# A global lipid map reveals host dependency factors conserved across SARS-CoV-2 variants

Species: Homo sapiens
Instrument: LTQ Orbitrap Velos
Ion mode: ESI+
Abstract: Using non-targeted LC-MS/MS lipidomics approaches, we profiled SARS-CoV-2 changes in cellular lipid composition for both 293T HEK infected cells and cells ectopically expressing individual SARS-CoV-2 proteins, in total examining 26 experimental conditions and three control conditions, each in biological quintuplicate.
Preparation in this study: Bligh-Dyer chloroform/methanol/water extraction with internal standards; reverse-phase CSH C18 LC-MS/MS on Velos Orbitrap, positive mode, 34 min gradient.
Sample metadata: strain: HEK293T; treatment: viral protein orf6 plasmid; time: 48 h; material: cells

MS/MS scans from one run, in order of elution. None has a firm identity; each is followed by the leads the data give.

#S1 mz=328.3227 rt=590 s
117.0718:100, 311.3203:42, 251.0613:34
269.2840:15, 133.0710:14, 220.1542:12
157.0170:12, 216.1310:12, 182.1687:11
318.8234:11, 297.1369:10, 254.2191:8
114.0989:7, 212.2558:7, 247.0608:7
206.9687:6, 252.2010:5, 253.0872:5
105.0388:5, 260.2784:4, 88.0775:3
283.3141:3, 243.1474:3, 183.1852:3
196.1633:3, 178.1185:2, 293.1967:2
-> Best ion formula, uncertain: C20H42NO2+. Much of the strong signal is not assigned to this ion.

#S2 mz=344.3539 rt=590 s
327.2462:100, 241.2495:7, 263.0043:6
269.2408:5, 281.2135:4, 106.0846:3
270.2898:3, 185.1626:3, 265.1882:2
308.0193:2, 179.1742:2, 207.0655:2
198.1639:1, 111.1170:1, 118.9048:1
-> Best ion formula, uncertain: C21H46NO2+. A better scan would help confirm this. Much of the strong signal is not assigned to this ion.

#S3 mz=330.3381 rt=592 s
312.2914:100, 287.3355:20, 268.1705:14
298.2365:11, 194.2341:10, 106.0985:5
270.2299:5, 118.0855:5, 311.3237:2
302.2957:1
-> Best ion formula, uncertain: C20H44NO2+. Much of the strong signal is not assigned to this ion.

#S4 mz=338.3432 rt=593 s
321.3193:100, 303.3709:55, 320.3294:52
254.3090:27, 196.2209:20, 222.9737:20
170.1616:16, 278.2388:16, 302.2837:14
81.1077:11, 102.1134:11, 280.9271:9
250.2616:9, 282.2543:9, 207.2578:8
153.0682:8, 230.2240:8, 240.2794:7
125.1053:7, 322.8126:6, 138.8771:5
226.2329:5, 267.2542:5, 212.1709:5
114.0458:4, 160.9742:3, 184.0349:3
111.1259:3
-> Best ion formula, uncertain: C22H44NO+. Much of the strong signal is not assigned to this ion.

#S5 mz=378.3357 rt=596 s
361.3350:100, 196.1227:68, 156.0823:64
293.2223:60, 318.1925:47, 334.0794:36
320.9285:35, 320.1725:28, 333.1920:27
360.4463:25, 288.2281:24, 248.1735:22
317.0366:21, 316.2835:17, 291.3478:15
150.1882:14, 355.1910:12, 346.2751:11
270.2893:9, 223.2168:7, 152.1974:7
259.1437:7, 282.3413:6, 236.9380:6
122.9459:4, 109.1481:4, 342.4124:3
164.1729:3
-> Composition C22H45NNaO2+; not identified further. This ion alone may not settle the call. Much of the strong signal is not assigned to this ion.

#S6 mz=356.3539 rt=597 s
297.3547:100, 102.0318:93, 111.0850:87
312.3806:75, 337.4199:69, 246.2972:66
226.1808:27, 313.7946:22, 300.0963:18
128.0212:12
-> Best ion formula, uncertain: C22H46NO2+. Much of the strong signal is not assigned to this ion.

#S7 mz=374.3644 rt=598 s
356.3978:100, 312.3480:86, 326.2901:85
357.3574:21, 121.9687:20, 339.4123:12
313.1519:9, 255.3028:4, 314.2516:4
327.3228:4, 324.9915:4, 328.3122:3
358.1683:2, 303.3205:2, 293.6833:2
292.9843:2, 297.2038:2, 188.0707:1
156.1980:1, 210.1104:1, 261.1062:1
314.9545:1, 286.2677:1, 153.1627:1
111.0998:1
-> Best ion formula, uncertain: C22H48NO3+. A better scan would help confirm this. Much of the strong signal is not assigned to this ion.

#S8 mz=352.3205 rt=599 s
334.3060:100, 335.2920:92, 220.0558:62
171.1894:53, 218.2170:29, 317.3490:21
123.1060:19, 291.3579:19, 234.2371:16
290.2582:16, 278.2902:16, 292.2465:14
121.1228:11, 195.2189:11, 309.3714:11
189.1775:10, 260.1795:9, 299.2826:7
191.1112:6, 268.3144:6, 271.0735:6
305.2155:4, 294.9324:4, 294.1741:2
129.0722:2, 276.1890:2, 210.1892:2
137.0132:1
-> Best ion formula, uncertain: C20H43NNaO2+. This ion alone may not settle the call. Much of the strong signal is not assigned to this ion.

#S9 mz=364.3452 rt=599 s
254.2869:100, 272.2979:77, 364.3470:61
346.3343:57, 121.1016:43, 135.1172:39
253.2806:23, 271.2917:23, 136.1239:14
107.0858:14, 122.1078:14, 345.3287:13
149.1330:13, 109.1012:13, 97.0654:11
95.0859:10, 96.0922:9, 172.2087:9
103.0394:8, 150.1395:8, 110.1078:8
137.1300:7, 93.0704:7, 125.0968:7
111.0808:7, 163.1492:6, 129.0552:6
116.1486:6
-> Neutral losses: H2O to 346.3343. By mass alone: 163.1492 C12H19+, 149.1330 C11H17+, 135.1172 C10H15+, 129.0552 C6H9O3+, 125.0968 C8H13O+, 121.1016 C9H13+, 111.0808 C7H11O+, 109.1012 C8H13+, 107.0858 C8H11+, 103.0394 C4H7O3+, 97.0654 C6H9O+, 95.0859 C7H11+, 93.0704 C7H9+.

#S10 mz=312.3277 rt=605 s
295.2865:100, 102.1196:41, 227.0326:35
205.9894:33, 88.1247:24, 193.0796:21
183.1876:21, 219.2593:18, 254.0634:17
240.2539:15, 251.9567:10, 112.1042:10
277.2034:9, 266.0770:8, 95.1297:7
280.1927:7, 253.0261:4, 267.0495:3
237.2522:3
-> Best ion formula, uncertain: C20H42NO+. A better scan would help confirm this. Much of the strong signal is not assigned to this ion.

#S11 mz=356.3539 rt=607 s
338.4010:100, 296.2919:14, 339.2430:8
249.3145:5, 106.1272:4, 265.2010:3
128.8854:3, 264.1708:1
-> Best ion formula, uncertain: C22H46NO2+. Much of the strong signal is not assigned to this ion.

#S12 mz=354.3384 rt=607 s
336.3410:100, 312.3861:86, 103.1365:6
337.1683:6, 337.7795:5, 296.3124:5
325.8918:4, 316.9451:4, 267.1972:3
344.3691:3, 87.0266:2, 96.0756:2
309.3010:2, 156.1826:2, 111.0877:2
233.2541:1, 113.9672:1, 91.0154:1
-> Best ion formula, uncertain: C22H44NO2+. A better scan would help confirm this. Much of the strong signal is not assigned to this ion.

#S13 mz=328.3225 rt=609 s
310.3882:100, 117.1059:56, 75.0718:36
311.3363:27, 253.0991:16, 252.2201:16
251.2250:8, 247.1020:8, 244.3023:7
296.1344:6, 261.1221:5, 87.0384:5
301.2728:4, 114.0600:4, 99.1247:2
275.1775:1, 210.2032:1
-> Best ion formula, uncertain: C20H42NO2+. Much of the strong signal is not assigned to this ion.

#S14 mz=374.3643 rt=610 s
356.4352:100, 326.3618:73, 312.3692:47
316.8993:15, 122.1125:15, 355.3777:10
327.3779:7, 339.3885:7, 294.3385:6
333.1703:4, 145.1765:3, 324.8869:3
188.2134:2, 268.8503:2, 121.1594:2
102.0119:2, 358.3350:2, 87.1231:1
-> Best ion formula, uncertain: C22H48NO3+. A better scan would help confirm this. Much of the strong signal is not assigned to this ion.

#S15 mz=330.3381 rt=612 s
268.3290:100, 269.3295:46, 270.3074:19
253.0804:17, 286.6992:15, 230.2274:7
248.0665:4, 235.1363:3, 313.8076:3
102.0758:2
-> Best ion formula, uncertain: C20H44NO2+. Much of the strong signal is not assigned to this ion.

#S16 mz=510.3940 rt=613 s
104.1075:100 = C5H14NO+, 510.3944:48 = C26H57NO6P+ (precursor), 184.0743:17 = C5H15NO4P+
125.0005:3
-> Probably LPC O-18:0, C26H56NO6P, as [M+H]+.

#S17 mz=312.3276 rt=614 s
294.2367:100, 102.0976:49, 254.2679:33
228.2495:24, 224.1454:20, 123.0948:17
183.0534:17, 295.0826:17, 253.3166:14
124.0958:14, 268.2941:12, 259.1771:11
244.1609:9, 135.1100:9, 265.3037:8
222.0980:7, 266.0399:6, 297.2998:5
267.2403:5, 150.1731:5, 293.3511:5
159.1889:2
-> Best ion formula, uncertain: C20H42NO+. A better scan would help confirm this. Much of the strong signal is not assigned to this ion.

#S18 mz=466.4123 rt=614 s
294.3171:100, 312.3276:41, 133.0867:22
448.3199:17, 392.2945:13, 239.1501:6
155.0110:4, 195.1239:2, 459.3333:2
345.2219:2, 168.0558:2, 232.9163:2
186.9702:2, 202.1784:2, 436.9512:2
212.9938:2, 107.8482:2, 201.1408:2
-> Best ion formula, uncertain: C25H56NO6+. Much of the strong signal is not assigned to this ion.

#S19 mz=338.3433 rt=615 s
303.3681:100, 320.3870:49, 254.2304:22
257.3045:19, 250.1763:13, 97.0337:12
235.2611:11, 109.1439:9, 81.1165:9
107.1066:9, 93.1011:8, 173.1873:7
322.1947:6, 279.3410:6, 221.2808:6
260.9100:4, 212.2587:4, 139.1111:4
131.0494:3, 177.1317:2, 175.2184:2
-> Best ion formula, uncertain: C22H44NO+. A better scan would help confirm this. Much of the strong signal is not assigned to this ion.
